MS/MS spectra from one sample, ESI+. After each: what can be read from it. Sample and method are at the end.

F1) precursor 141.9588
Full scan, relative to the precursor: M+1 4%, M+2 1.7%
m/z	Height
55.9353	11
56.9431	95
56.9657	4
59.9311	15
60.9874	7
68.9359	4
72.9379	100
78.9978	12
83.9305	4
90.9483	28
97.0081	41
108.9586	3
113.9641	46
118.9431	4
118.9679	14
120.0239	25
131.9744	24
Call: Likely inorganic or metal-containing ion. Estimated probability 0.80. Eluted at 3.1 min. Energy setting: 60.

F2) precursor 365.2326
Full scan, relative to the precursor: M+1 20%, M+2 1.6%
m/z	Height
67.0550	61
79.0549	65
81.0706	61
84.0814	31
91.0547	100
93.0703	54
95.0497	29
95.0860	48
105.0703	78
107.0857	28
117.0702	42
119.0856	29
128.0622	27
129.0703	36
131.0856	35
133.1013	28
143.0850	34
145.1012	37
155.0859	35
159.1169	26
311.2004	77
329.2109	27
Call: Small ions: 155.0859 C12H11+, 129.0703 C10H9+, 119.0856 C9H11+, 117.0702 C9H9+, 107.0857 C8H11+, 105.0703 C8H9+, 95.0860 C7H11+, 95.0497 C6H7O+, 93.0703 C7H9+, 91.0547 C7H7+, 84.0814 C5H10N+, 81.0706 C6H9+, 79.0549 C6H7+, 67.0550 C5H7+. Commonly read as 91.0547 (benzyl or tropylium), 84.0814 (lysine or pipecolate immonium), though other structures fit. No confident formula. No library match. Eluted at 3.3 min. Energy setting: 60.

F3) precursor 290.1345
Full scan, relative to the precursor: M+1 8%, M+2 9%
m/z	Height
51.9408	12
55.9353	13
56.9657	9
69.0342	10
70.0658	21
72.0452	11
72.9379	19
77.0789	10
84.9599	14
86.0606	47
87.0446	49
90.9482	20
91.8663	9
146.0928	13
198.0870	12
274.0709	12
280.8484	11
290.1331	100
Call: Small ions: 146.0928 C5H12N3O2+, 87.0446 C4H7O2+, 86.0606 C4H8NO+, 72.0452 C3H6NO+, 70.0658 C4H8N+, 69.0342 C4H5O+. Commonly read as 70.0658 (proline immonium), though other structures fit. Formula candidates: C11H20N3O6+ 0.41. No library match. Eluted at 2.7 min. Energy setting: 60.

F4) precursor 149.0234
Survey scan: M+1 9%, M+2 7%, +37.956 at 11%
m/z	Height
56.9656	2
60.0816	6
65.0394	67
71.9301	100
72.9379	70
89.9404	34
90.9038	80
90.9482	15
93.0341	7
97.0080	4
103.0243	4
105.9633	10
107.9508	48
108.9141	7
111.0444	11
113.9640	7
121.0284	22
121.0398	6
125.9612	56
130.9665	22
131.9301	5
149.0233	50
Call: Likely inorganic or metal-containing ion. Estimated probability 0.80. Eluted at 2.4 min. Energy setting: 60.

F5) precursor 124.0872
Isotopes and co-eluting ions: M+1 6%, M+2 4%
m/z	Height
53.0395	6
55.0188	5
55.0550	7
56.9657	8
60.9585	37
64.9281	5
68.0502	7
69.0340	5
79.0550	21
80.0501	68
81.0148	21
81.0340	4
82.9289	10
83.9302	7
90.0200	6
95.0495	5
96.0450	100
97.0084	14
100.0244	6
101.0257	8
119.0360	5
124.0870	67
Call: The ion is C6H10N3+. A better scan would help confirm this. Eluted at 3.3 min. Energy setting: 60.

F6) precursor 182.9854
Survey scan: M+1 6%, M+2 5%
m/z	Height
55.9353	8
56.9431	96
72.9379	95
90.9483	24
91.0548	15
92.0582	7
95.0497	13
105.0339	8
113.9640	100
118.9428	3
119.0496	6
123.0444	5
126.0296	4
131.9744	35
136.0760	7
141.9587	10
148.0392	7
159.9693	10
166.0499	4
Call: Likely inorganic or metal-containing ion. Estimated probability 0.80. Eluted at 3.0 min. Energy setting: 60.

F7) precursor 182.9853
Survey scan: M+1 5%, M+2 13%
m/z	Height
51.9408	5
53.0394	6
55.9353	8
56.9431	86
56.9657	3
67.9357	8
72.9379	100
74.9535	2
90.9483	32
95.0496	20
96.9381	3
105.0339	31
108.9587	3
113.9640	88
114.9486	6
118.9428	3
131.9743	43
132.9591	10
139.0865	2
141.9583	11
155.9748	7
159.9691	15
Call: Likely inorganic or metal-containing ion. Estimated probability 0.80. Eluted at 2.5 min. Energy setting: 60.

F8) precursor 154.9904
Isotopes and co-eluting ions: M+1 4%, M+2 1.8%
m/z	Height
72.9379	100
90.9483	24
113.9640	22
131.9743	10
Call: Likely inorganic or metal-containing ion. Estimated probability 0.80. Eluted at 2.9 min. Energy setting: 60.

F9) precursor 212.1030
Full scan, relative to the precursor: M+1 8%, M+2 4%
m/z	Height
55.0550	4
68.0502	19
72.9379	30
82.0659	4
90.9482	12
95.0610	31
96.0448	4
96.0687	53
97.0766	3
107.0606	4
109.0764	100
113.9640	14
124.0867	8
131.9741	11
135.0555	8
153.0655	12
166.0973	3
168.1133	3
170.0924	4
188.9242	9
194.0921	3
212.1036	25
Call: Likely N-Acetyl-3-methylhistidine, CC(=O)NC(Cc1cncn1C)C(=O)O (C9H13N3O3, [M+H]+). Likely class: Carboxylic acids and derivatives. Estimated probability 0.76. Eluted at 2.4 min. Energy setting: 60.
Possible structures for C9H13N3O3 [M+H]+ (probability): N-Acetyl-3-methylhistidine, CC(=O)NC(Cc1cncn1C)C(=O)O (0.76); N-Acetyl-1-methyl-histidine, CC(=O)NC(Cc1cn(C)cn1)C(=O)O (0.03); other (0.21)
Peaks: 55.0550 C4H7+; 68.0502 C4H6N+; 82.0659 C5H8N+; 95.0610 C5H7N2+ from *Cc1cncn1C; 96.0448 C5H6NO+; 109.0764 C6H9N2+; 124.0867 C6H10N3+ loss of C3H4O3; 135.0555 C7H7N2O+ loss of C2H7NO2; 212.1036 precursor

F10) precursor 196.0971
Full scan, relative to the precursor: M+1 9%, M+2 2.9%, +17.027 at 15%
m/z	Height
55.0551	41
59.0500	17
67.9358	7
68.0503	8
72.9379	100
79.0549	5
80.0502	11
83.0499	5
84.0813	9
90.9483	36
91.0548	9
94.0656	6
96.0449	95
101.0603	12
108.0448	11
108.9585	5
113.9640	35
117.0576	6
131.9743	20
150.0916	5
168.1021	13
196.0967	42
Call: Best ion formula, uncertain: C10H14NO3+. Estimated probability 0.84. Eluted at 3.0 min. Energy setting: 60.
Peaks: 55.0551 C4H7+; 59.0500 C3H7O+; 68.0503 C4H6N+; 79.0549 C6H7+; 80.0502 C5H6N+; 83.0499 C5H7O+; 84.0813 C5H10N+; 91.0548 C7H7+; 94.0656 C6H8N+; 96.0449 C5H6NO+; 101.0603 C5H9O2+ loss of C5H5NO; 108.0448 C6H6NO+ loss of C4H8O2; 150.0916 C9H12NO+ loss of CH2O2; 168.1021 C9H14NO2+ loss of CO; 196.0967 precursor

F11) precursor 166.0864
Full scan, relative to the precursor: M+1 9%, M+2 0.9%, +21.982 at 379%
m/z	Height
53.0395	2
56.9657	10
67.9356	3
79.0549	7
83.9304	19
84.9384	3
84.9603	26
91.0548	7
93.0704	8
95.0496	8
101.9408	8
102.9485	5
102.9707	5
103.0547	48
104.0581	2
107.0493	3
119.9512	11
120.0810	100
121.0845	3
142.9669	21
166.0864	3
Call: Likely Phenylalanine, NC(Cc1ccccc1)C(=O)O (C9H11NO2, [M+H]+). Estimated probability 0.84. Eluted at 3.2 min. Energy setting: 60.
Possible structures for C9H11NO2 [M+H]+ (probability): Phenylalanine, NC(Cc1ccccc1)C(=O)O (0.84); other (0.16)
Peaks: 79.0549 C6H7+ from *c1ccccc1; 91.0548 C7H7+ benzyl/tropylium; 93.0704 C7H9+ from *Cc1ccccc1; 95.0496 C6H7O+ loss of C3H5NO; 103.0547 C8H7+ loss of CH5NO2; 120.0810 C8H10N+ phenylalanine immonium; 166.0864 precursor

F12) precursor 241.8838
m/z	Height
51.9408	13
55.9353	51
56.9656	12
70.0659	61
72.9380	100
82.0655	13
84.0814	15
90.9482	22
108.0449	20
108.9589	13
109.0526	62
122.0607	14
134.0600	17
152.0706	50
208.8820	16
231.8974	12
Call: Likely inorganic or metal-containing ion. A better scan would help confirm this. Estimated probability 0.78. The spectrum may be mixed. Eluted at 2.6 min. Energy setting: 60.

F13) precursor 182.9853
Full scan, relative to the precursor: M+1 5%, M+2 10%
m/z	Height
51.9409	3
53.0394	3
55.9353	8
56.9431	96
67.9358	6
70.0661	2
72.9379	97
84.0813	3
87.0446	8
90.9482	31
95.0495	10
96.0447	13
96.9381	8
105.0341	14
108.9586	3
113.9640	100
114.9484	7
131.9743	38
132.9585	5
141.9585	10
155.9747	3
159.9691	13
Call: Likely inorganic or metal-containing ion. Estimated probability 0.80. Eluted at 2.7 min. Energy setting: 60.

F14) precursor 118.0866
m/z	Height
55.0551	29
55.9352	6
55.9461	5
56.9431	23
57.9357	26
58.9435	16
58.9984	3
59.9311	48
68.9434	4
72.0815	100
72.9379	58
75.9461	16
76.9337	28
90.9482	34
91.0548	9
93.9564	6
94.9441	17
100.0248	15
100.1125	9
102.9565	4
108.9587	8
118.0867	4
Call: The ion is C5H12NO2+. Some main peaks are unassigned, so the spectrum may be mixed. The spectrum may be mixed. Eluted at 2.6 min. Energy setting: 60.

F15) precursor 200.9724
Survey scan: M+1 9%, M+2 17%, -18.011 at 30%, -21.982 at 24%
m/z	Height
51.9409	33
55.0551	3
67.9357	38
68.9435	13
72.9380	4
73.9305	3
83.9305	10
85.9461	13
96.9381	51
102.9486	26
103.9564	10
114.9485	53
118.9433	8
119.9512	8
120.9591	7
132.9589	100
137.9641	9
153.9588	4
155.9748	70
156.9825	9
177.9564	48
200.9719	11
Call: Likely inorganic or metal-containing ion. Estimated probability 0.80. Eluted at 2.7 min. Energy setting: 60.

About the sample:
Species: Rattus norvegicus
Acquired on: Thermo Q Exactive Orbitrap
Treatment: Rhododendron molle extract
Dose: 0.07875 g/kg body weight
Time: 2 weeks
Health: CCl4-induced liver fibrosis
Material: feces
Dataset: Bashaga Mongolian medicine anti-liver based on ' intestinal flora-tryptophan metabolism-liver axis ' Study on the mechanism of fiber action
